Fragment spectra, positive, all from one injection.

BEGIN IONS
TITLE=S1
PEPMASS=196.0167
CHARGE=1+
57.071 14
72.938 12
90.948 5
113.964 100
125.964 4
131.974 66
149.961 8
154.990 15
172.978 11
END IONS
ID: Reads as inorganic or metal-containing ion. Retention 14.6 min.

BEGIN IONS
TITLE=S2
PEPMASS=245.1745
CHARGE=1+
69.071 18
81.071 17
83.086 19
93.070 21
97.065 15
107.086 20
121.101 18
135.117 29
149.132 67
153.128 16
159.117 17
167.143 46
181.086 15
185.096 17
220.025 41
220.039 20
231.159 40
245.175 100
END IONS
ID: Fragments with one fitting formula: 167.143 C11H19O+, 153.128 C10H17O+, 97.065 C6H9O+, 83.086 C6H11+. No confident formula. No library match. Retention 14.6 min.

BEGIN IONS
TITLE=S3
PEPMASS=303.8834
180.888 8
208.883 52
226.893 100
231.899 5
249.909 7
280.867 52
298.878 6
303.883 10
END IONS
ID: Reads as inorganic or metal-containing ion. Retention 14.6 min.

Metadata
Source given for the study: environmental samples
Study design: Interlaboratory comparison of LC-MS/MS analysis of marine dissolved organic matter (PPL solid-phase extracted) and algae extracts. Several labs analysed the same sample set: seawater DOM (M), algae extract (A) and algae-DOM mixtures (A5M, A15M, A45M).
Run details: method: laboratory 8; extract: PPL solid-phase extraction; material: marine dissolved organic matter, PPL extract
Data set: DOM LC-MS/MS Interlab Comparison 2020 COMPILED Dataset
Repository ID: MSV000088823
